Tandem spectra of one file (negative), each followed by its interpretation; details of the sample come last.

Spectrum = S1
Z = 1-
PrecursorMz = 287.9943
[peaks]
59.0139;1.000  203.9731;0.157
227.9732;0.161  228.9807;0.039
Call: Mass differences fit C2H4O2 to 227.9732. Candidate ion formulas, none certain: C8H8N3O5P2- (84% of fragment height); C6H11NO8PS- (85% of fragment height). If right, neutral C8H9N3O5P2, [M-H]-. Assuming C8H8N3O5P2-: assigned ions: 227.9732 C6H4N3O3P2-, 203.9731 C4H4N3O3P2-, 59.0139 C2H3O2-. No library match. tR 289 s. Collision energy 30.

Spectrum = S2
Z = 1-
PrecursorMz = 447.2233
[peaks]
57.0347;0.281 [C3H5O-]  59.0139;1.000 [C2H3O2-]
87.0089;0.381 [C3H3O3-]  121.8772;0.271
143.0725;0.259  219.0511;0.372 [C8H11O7-]
242.9885;0.282  298.2462;0.273
Call: Best ion formula, uncertain: C21H35O10-. (p = 0.77). tR 289 s. Collision energy 30.

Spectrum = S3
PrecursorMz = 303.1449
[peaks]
54.9544;0.149  57.0346;0.150 [C3H5O-]
59.0139;1.000 [C2H3O2-]  63.0701;0.154
85.1076;0.155  87.0085;0.317 [C3H3O3-]
113.0609;0.172 [C6H9O2-]  173.2021;0.130
185.0838;0.151
Call: Best ion formula, uncertain: C14H23O7-. (p = 0.62) The spectrum may be mixed. tR 289 s. Collision energy 30.

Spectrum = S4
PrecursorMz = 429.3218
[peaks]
59.0138;1.000 [C2H3O2-]  100.0407;0.058
369.1858;0.043  397.1237;0.077
398.1218;0.096
Call: Best ion formula, uncertain: C24H45O6-. This scan alone may not settle the call. (p = 0.81). tR 289 s. Collision energy 30.

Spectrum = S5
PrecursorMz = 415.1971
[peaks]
59.0139;1.000 [C2H3O2-]  86.1012;0.140
87.0089;0.232 [C3H3O3-]  105.9167;0.129
143.0721;0.216 [C7H11O3-]  280.1741;0.143
Call: Best ion formula, uncertain: C20H31O9-. (p = 0.71) The spectrum may be mixed. tR 289 s. Collision energy 30.

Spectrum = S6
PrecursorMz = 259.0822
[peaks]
59.0139;0.594 [C2H3O2-]  87.0086;1.000 [C3H3O3-]
153.0915;0.140 [C9H13O2-]  259.0848;0.289 [C11H15O7- (precursor)]
Call: Ion C11H15O7-, likely [M-H]- of C11H16O7; structure open. (p = 0.82) The spectrum may be mixed. tR 288 s. Collision energy 30.

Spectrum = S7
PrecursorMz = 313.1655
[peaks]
55.9708;0.188  59.0138;1.000 [C2H3O2-]
87.0085;0.421 [C3H3O3-]  91.0220;0.490
255.1988;0.338
Call: The ion is C16H25O6-. This scan alone may not settle the call. (p = 0.92) The spectrum may be mixed. tR 291 s. Collision energy 30.
Candidates for C15H24O4 [M+HCOO]-, with the chance of each: 0.15 CC1CCC2C(C)COC3OC4(C)CCC1C32OO4; 0.85 not listed

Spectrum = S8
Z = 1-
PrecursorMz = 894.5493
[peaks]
135.8661;0.057  152.9959;0.055 [C3H6O5P-]
168.0430;0.118 [C4H11NO4P-]  271.2056;0.062
277.2171;0.075 [C18H29O2-]  279.2331;1.000 [C18H31O2-]
279.2694;0.083 [C19H35O-]  287.1660;0.082 [C18H23O3-]
315.1972;0.181 [C20H27O3-]  504.3126;0.118
687.5490;0.054 [C43H76O4P-]
Call: Ion C48H81NO12P-, likely [M+CH3COO]- of C46H78NO10P; structure open. (p = 0.74). tR 290 s. Collision energy 30.

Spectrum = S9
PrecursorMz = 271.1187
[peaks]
59.0139;0.212 [C2H3O2-]  73.0296;0.172 [C3H5O2-]
87.0089;0.283 [C3H3O3-]  106.0987;0.164
213.1507;0.264  225.1841;0.215
271.1203;1.000 [C13H19O6- (precursor)]
Call: Best ion formula, uncertain: C13H19O6-. (p = 0.68). tR 289 s. Collision energy 30.

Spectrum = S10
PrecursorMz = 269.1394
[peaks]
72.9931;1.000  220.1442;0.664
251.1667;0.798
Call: Best ion formula, uncertain: C14H21O5-. This scan alone may not settle the call. The spectrum may be mixed. tR 289 s. Collision energy 30.

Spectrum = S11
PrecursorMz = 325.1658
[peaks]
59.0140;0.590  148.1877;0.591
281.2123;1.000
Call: Best ion formula, uncertain: C17H25O6-. This ion alone may not settle the call. The spectrum may be mixed. tR 290 s. Collision energy 30.

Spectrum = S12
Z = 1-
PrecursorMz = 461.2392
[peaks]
57.0345;0.180 [C3H5O-]  59.0106;0.219
59.0136;1.000 [C2H3O2-]  61.9883;0.228
67.9620;0.140  99.0454;0.164 [C5H7O2-]
113.0610;0.370 [C6H9O2-]  403.2796;0.174
461.2442;0.176 [C22H37O10- (precursor)]
Call: The ion is C22H37O10-. This scan alone may not settle the call. (p = 0.90) The spectrum may be mixed. tR 289 s. Collision energy 30.

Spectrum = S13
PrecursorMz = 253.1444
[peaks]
111.9222;0.120  159.9229;0.133
209.1546;1.000 [C13H21O2-]  253.1471;0.200 [C14H21O4- (precursor)]
Call: Ion C14H21O4-, likely [M-H]- of C14H22O4; structure open. (p = 0.89) The spectrum may be mixed. tR 289 s. Collision energy 30.
Candidates for C14H22O4 [M-H]-, with the chance of each: 0.26 C=C1C(=O)OC(CCCCCCCC)C1C(=O)O; 0.04 4-methyl-2-octyl-5-oxo-2H-furan-3-carboxylic acid, CCCCCCCCC1OC(=O)C(C)=C1C(=O)O; 0.70 not listed

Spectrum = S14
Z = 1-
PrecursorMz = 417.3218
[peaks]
59.0139;1.000 [C2H3O2-]  68.9448;0.046
87.0091;0.086 [C3H3O3-]  162.8940;0.095
172.8524;0.051  191.9408;0.049
319.2766;0.053  330.0209;0.051
Call: Best ion formula, uncertain: C23H45O6-. (p = 0.74) The spectrum may be mixed. tR 290 s. Collision energy 30.

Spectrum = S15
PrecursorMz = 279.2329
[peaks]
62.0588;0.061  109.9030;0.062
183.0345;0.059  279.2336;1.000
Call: Best ion formula, uncertain: C18H31O2-. This scan alone may not settle the call. tR 289 s. Collision energy 30.

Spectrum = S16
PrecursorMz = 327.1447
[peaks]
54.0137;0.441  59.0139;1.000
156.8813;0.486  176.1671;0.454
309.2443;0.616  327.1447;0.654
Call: Best ion formula, uncertain: C16H23O7-. This scan alone may not settle the call. The spectrum may be mixed. tR 291 s. Collision energy 30.

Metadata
Sample origin: Caenorhabditis elegans
MS platform: Thermo Orbitrap ID-X Tribrid
Sample: genotype: wild type; method: negative mode lipidomics, C18; material: whole worms (day 1 adults); time: day 1 adult; medium: NGM plates with OP50, 51 mM NaCl; chromatography: Reversed phase; Thermo Accucore Vanquish C18+ UHPLC (100 x 2.1mm, 1.5um)
Title: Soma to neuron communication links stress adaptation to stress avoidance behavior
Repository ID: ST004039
